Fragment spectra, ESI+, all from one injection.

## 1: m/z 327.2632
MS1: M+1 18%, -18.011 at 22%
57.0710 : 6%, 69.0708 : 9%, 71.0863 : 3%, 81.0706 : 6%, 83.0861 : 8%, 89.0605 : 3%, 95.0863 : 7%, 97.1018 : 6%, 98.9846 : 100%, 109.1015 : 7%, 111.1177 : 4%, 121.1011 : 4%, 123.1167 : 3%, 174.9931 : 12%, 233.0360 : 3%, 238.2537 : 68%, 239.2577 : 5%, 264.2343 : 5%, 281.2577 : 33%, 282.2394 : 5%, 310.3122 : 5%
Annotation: Ion formula probably C18H35N2O3+. This ion alone may not settle the call. RT = 16.7 min Collision energy 30.

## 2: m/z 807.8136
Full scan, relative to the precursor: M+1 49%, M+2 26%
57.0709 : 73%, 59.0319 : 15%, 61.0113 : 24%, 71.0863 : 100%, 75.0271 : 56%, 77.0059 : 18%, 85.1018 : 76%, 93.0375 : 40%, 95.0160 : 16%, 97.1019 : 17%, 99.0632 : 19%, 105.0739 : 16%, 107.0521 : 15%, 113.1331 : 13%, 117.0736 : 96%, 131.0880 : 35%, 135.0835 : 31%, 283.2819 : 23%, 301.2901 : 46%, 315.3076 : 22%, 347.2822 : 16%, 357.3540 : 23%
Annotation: Fragments with one fitting formula: 113.1331 C8H17+, 97.1019 C7H13+, 85.1018 C6H13+, 71.0863 C5H11+. RT = 16.8 min Collision energy 30.

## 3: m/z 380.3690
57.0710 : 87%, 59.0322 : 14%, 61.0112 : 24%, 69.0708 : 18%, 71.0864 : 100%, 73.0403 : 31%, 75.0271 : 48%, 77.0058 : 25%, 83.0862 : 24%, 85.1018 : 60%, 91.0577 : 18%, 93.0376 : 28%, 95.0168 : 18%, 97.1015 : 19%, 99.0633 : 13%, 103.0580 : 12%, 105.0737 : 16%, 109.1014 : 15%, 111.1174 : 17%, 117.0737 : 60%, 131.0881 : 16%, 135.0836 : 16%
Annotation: Fragments with one fitting formula: 111.1174 C8H15+, 109.1014 C8H13+, 97.1015 C7H13+, 85.1018 C6H13+, 83.0862 C6H11+, 73.0403 C2H5N2O+. RT = 16.9 min Collision energy 30.

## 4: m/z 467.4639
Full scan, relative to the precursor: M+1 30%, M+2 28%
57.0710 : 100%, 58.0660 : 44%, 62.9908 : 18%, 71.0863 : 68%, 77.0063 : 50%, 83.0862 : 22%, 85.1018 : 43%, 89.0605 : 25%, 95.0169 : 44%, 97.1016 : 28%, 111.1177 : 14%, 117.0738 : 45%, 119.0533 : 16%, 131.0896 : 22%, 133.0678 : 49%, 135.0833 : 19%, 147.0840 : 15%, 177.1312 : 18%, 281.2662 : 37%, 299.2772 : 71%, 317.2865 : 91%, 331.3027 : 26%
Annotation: Fragments with one fitting formula: 111.1177 C8H15+, 97.1016 C7H13+, 89.0605 C4H9O2+, 85.1018 C6H13+, 83.0862 C6H11+, 71.0863 C5H11+. Commonly read as 89.0605 (polyethylene glycol unit), though other structures fit. RT = 16.9 min Collision energy 30.

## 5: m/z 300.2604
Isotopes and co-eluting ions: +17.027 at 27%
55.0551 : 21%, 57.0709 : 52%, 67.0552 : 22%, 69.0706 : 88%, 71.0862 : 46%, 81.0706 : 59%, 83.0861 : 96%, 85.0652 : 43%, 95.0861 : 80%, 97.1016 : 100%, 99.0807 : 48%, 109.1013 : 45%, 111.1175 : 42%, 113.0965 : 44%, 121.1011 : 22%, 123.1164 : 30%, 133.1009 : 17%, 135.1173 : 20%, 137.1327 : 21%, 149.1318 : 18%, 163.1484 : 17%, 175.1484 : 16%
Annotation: Likely formula C18H34O3 ([M+H]+, ion C18H35O3+). The selected precursor is its M+1 isotope peak. RT = 16.9 min Collision energy 30.

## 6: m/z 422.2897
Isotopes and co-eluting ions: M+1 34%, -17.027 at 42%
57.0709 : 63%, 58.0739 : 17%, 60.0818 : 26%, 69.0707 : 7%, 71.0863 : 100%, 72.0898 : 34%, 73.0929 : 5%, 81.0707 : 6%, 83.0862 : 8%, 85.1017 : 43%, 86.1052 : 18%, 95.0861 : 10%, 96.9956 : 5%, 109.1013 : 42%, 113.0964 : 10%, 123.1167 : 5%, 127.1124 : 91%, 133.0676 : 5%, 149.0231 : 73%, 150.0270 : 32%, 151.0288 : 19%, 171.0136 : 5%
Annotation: Fragments with one fitting formula: 127.1124 C8H15O+, 113.0964 C7H13O+, 109.1013 C8H13+, 95.0861 C7H11+, 85.1017 C6H13+, 83.0862 C6H11+, 71.0863 C5H11+. RT = 17.1 min Collision energy 30.

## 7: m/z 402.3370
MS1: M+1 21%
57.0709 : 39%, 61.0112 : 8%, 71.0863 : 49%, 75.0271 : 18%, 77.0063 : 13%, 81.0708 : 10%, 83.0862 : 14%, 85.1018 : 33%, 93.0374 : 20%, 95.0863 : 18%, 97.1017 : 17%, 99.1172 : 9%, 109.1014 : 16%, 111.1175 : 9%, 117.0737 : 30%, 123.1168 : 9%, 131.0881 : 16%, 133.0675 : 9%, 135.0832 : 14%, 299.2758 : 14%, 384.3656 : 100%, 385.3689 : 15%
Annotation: Fragments with one fitting formula: 123.1168 C9H15+, 111.1175 C8H15+, 109.1014 C8H13+, 99.1172 C7H15+, 97.1017 C7H13+, 95.0863 C7H11+, 85.1018 C6H13+, 83.0862 C6H11+, 71.0863 C5H11+. RT = 17.1 min Collision energy 30.

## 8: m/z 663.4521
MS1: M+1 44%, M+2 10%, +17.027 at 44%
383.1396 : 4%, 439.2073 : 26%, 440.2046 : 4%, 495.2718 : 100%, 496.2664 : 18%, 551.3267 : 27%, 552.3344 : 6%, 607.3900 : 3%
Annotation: Ion formula probably C42H64O4P+. This ion alone may not settle the call. Much of the strong signal is not assigned to this ion. RT = 17.2 min Collision energy 30.

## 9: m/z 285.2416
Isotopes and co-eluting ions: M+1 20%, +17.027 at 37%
57.0709 : 63% C4H9+, 67.0552 : 25% C5H7+, 69.0707 : 55% C5H9+, 71.0864 : 39% C5H11+, 81.0707 : 48% C6H9+, 83.0862 : 55% C6H11+, 85.1018 : 26% C6H13+, 95.0863 : 77% C7H11+, 97.1017 : 45% C7H13+, 99.0808 : 18% C6H11O+, 109.1014 : 64% C8H13+, 111.1175 : 24% C8H15+, 113.0968 : 16% C7H13O+, 121.1013 : 25% C9H13+, 123.1166 : 35% C9H15+, 127.1126 : 13% C8H15O+, 133.1011 : 15% C10H13+, 135.1176 : 16% C10H15+, 137.1331 : 19% C10H17+, 225.2215 : 17% C15H29O+, 239.2368 : 100%, 243.1732 : 18%
Annotation: Ion formula C17H33O3+; adduct and structure open. RT = 17.2 min Collision energy 30.

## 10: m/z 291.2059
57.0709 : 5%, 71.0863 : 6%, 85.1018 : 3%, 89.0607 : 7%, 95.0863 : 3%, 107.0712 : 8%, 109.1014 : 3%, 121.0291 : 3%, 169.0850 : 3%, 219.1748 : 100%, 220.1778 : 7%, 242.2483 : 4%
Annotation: Fragments with one fitting formula: 71.0863 C5H11+. RT = 17.4 min Collision energy 30.

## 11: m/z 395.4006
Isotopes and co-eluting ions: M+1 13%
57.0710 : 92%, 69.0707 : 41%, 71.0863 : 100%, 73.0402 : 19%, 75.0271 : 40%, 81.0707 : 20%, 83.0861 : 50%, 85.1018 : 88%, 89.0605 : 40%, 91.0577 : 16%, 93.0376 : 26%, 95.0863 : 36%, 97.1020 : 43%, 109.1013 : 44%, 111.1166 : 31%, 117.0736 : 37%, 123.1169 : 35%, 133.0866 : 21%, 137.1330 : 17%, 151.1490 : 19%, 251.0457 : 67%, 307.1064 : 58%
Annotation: Fragments with one fitting formula: 151.1490 C11H19+, 137.1330 C10H17+, 133.0866 C6H13O3+, 123.1169 C9H15+, 109.1013 C8H13+, 97.1020 C7H13+, 95.0863 C7H11+, 89.0605 C4H9O2+, 85.1018 C6H13+, 83.0861 C6H11+, 73.0402 C2H5N2O+, 71.0863 C5H11+, 69.0707 C5H9+. Commonly read as 133.0866 (polyethylene glycol unit), 89.0605 (polyethylene glycol unit), though other structures fit. RT = 17.5 min Collision energy 30.

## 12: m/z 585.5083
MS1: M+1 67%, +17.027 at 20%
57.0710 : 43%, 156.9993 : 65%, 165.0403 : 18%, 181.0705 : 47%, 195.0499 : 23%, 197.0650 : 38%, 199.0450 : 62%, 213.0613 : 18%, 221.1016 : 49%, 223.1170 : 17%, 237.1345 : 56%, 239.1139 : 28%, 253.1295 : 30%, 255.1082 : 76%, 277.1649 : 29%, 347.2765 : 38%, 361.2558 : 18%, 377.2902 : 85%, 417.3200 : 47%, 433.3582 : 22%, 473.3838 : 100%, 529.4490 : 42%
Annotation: Mass differences fit C4H8 to 529.4490. RT = 17.8 min Collision energy 30.

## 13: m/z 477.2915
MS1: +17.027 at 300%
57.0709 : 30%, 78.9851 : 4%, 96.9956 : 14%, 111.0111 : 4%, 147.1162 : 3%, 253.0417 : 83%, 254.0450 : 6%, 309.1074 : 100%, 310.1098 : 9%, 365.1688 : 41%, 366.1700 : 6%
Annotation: Ion formula probably C28H43FO3P+. RT = 17.8 min Collision energy 30.

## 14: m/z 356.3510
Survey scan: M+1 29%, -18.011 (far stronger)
57.0709 : 93% C4H9+, 67.0552 : 20% C5H7+, 69.0707 : 70% C5H9+, 71.0863 : 82% C5H11+, 81.0708 : 45% C6H9+, 83.0862 : 90% C6H11+, 85.1016 : 49% C6H13+, 95.0863 : 55% C7H11+, 97.1016 : 100% C7H13+, 109.1013 : 47% C8H13+, 111.1176 : 49% C8H15+, 114.0921 : 28% C6H12NO+, 117.0738 : 21%, 121.1010 : 33% C9H13+, 123.1165 : 29% C9H15+, 128.1079 : 22% C7H14NO+, 135.1169 : 32% C10H15+, 149.1320 : 27%, 303.3040 : 50%, 321.3184 : 36%, 324.3099 : 29%, 338.3430 : 76% C22H44NO+
Annotation: Likely formula C22H45NO2 ([M+H]+, ion C22H46NO2+). Likely class: Fatty Acyls. RT = 17.8 min Collision energy 30.

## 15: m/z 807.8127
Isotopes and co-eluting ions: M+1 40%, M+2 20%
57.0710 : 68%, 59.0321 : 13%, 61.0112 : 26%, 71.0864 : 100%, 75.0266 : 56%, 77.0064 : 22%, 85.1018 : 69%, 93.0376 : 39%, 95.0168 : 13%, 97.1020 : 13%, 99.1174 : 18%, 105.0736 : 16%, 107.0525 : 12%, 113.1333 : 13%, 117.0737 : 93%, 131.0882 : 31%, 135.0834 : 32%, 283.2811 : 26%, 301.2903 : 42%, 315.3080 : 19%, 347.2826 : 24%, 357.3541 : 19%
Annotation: Fragments with one fitting formula: 113.1333 C8H17+, 99.1174 C7H15+, 97.1020 C7H13+, 85.1018 C6H13+. RT = 17.9 min Collision energy 30.

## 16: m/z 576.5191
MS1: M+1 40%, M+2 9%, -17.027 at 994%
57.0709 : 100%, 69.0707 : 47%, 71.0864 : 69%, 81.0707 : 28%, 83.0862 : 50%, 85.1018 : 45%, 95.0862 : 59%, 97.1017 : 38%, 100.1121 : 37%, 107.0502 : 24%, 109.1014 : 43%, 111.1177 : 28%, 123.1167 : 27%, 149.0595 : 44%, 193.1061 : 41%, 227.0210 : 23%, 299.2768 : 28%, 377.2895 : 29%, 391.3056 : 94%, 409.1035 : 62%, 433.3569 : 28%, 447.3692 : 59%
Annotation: Fragments with one fitting formula: 111.1177 C8H15+, 109.1014 C8H13+, 100.1121 C6H14N+, 97.1017 C7H13+, 95.0862 C7H11+, 85.1018 C6H13+, 83.0862 C6H11+. RT = 17.9 min Collision energy 30.

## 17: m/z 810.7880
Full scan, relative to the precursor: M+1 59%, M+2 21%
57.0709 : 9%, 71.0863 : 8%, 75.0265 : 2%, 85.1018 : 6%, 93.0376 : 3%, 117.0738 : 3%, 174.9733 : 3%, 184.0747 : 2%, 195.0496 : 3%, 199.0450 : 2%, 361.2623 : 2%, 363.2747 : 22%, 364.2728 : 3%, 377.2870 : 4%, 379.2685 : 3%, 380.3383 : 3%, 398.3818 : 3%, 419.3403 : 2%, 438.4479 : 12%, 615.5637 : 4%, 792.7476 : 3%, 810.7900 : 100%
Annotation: Fragments with one fitting formula: 85.1018 C6H13+, 71.0863 C5H11+. RT = 17.9 min Collision energy 30.

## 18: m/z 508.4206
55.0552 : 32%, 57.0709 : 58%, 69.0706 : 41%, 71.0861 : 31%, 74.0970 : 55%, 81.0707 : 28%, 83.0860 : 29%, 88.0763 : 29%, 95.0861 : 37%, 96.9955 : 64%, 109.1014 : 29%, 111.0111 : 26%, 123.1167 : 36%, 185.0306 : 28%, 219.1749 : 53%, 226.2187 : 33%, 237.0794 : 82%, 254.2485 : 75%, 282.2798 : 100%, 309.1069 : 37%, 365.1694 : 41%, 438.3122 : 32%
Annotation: Fragments with one fitting formula: 109.1014 C8H13+, 95.0861 C7H11+, 88.0763 C4H10NO+, 83.0860 C6H11+, 74.0970 C4H12N+, 71.0861 C5H11+, 69.0706 C5H9+. RT = 18.0 min Collision energy 30.

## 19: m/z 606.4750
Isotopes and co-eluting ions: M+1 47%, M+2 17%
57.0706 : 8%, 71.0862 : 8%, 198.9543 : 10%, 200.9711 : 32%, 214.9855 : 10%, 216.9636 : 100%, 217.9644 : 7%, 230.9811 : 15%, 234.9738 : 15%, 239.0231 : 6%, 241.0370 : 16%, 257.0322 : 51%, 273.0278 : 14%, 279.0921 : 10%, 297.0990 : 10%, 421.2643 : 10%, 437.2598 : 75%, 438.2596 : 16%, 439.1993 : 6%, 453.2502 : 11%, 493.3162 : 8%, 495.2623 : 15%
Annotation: Fragments with one fitting formula: 71.0862 C5H11+, 57.0706 C4H9+. RT = 18.0 min Collision energy 30.

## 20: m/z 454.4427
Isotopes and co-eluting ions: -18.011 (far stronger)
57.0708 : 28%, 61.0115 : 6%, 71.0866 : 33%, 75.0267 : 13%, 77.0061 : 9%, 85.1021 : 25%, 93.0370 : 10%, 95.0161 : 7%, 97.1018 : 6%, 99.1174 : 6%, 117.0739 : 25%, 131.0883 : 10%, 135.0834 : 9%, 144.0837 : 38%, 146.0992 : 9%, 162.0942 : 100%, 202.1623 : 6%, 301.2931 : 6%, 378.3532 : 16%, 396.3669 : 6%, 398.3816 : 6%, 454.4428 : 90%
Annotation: Fragments with one fitting formula: 99.1174 C7H15+, 97.1018 C7H13+. RT = 18.0 min Collision energy 30.

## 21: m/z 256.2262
55.0552 : 27% C4H7+, 57.0710 : 34% C4H9+, 67.0552 : 33% C5H7+, 69.0708 : 77% C5H9+, 71.0863 : 41% C5H11+, 81.0709 : 72% C6H9+, 83.0863 : 67% C6H11+, 89.0605 : 19%, 95.0864 : 100% C7H11+, 97.1018 : 93% C7H13+, 109.1016 : 70% C8H13+, 111.1168 : 40% C8H15+, 119.0853 : 17% C9H11+, 121.1012 : 51% C9H13+, 123.1171 : 43% C9H15+, 125.0953 : 19%, 135.1176 : 25% C10H15+, 137.1330 : 23% C10H17+, 139.1113 : 23% C9H15O+, 147.1178 : 21%, 151.1120 : 19%, 203.1804 : 36% C15H23+
Annotation: Likely formula C15H26O2 ([M+NH4]+, ion C15H30NO2+). RT = 18.1 min Collision energy 30.

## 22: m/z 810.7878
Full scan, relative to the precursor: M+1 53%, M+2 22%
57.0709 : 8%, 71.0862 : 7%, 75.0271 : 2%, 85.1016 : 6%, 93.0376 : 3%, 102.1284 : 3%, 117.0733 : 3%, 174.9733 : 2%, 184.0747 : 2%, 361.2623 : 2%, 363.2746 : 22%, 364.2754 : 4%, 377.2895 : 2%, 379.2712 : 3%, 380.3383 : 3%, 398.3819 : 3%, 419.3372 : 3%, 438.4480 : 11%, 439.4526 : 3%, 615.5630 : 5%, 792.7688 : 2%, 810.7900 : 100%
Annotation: Fragments with one fitting formula: 102.1284 C6H16N+, 85.1016 C6H13+, 71.0862 C5H11+. RT = 18.2 min Collision energy 30.

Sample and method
Sample origin: Homo sapiens
Instrument: Agilent 6545 QTOF
Genotype: control (empty vector)
Material: breast cancer cells
Extract: 80% methanol
Strain: MDA-MB-231
Sample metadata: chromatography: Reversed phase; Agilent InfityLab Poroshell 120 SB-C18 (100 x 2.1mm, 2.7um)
Study: Transcriptional regulation of amino acid metabolism by KDM2B
